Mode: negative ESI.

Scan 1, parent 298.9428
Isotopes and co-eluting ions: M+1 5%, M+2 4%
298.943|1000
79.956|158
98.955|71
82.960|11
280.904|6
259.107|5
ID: Reads as inorganic or metal-containing ion. Estimated probability 0.80. RT 1.3 min. Collision energy 35.

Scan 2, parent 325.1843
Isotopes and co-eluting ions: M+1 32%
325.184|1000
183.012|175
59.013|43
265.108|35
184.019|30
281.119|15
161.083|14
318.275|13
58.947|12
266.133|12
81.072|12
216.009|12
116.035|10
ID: The ion is C18H29O3S-. A better scan would help confirm this. RT 1.4 min. Collision energy 35.

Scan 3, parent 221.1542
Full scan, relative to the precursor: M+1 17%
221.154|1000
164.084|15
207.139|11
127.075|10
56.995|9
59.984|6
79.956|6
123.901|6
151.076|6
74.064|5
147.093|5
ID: Ion formula probably C14H21O2-. A better scan would help confirm this. RT 1.4 min. Collision energy 35.

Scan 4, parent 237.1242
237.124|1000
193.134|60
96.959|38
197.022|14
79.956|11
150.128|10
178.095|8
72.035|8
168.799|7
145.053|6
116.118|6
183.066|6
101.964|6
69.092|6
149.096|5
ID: The ion is C12H17N2O3-. A better scan would help confirm this. RT 1.4 min. Collision energy 35.

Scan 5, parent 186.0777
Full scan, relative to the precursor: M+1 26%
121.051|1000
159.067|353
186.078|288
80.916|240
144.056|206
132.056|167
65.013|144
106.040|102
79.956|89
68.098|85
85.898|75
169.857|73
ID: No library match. Formula: undetermined. Precursor loses HCN to 159.067. RT 1.4 min. Collision energy 35.

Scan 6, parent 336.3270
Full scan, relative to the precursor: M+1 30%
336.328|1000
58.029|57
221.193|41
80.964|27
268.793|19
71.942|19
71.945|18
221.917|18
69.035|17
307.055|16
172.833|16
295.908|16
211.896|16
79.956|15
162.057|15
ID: Ion formula probably C22H42NO-. A better scan would help confirm this. RT 1.4 min. Collision energy 35.

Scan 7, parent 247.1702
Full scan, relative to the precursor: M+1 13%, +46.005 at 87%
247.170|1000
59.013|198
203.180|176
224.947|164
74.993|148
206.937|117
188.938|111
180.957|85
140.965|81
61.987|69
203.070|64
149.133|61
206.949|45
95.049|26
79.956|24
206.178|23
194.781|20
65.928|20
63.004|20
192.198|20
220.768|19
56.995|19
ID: The ion is C16H23O2-. RT 1.5 min. Collision energy 35.

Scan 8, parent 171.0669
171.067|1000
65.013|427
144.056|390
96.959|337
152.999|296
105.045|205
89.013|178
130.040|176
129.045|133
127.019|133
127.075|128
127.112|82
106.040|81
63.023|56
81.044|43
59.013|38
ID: Ion formula probably C9H7N4-. The call may need more than this one scan. RT 1.5 min. Collision energy 35.

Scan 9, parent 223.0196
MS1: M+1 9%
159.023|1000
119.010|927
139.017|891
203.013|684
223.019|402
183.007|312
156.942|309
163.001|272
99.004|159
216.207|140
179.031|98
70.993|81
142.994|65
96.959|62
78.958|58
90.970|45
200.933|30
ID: Ion formula probably C6H5F6O2-. RT 1.5 min. Collision energy 35.

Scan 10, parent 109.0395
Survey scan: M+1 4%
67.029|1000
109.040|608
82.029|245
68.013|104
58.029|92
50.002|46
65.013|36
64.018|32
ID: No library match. Formula: undetermined. Precursor loses HCN to 82.029, C2H2O to 67.029. RT 1.5 min. Collision energy 35.

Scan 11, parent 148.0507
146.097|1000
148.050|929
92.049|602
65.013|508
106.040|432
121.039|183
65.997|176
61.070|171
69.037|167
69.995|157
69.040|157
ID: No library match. Formula: undetermined. Precursor loses C2H2O to 106.040. The spectrum may be mixed. RT 1.5 min. Collision energy 35.

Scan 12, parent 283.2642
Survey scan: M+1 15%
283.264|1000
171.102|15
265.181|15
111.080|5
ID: The ion is C18H35O2-. RT 1.6 min. Collision energy 35.

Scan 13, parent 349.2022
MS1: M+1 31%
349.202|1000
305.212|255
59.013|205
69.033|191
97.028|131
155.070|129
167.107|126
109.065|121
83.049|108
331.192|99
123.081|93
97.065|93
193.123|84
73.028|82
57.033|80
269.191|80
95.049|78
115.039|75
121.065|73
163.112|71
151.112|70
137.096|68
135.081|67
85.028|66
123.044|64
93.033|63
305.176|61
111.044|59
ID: C20H29O5-; most likely C20H30O5 as [M-H]-. No structure assigned. RT 1.6 min. Collision energy 35.

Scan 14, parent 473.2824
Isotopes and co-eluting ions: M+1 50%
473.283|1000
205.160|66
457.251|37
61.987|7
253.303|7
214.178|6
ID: Ion formula probably C28H42O4P-. A better scan would help confirm this. Estimated probability 0.76. RT 1.6 min. Collision energy 35.
Peak formulas, by exact mass: 205.160 C14H21O-; 457.251 C27H38O4P- (loss of CH4); 473.283 C28H42O4P- (precursor)

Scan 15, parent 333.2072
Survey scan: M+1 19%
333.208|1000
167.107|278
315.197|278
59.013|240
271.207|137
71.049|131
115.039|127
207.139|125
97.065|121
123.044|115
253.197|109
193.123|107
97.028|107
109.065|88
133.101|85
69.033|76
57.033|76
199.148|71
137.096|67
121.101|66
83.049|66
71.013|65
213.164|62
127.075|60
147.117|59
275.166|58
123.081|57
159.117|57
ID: The ion is C20H29O4-. RT 1.6 min. Collision energy 35.

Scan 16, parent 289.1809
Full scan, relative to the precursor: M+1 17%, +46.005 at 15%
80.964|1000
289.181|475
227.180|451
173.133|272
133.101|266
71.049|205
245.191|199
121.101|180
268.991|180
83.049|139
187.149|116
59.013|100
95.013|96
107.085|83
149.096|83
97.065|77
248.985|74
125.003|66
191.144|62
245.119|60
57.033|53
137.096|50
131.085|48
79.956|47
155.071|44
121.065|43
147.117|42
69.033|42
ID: C18H25O3-; most likely C18H26O3 as [M-H]-. No structure assigned. RT 1.6 min. Collision energy 35.

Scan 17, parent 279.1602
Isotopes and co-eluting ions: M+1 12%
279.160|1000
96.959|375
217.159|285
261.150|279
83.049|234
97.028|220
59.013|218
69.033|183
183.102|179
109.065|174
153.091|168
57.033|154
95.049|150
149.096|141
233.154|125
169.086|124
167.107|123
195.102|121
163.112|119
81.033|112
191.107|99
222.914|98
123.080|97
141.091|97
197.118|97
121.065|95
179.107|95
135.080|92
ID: The ion is C16H23O4-. RT 1.6 min. Collision energy 35.

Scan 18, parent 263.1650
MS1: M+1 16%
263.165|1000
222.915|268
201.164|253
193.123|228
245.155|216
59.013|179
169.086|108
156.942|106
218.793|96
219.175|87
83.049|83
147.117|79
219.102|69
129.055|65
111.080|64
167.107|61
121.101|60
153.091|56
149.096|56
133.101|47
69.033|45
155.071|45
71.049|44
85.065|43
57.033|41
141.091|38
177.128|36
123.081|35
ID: The ion is C16H23O3-. A better scan would help confirm this. RT 1.7 min. Collision energy 35.

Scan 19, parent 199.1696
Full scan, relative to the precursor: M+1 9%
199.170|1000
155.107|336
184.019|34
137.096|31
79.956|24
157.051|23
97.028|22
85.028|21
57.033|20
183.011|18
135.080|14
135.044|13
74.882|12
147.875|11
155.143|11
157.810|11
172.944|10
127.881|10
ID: Ion formula probably C12H23O2-. A better scan would help confirm this. RT 1.7 min. Collision energy 35.

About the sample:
Acquired on: Q Exactive
Study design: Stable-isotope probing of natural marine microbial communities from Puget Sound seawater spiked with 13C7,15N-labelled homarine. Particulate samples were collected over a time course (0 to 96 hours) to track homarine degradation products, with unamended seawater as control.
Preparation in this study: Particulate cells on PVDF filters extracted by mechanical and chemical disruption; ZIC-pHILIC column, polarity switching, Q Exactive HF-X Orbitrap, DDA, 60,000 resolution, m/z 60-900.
Sample metadata: run type: pooled QC; method: HILIC negative mode DDA; chromatography: HILIC; SeQuant ZIC- pHILIC (150 x 2.1mm,5um); material: Marine particulate matter
Dataset: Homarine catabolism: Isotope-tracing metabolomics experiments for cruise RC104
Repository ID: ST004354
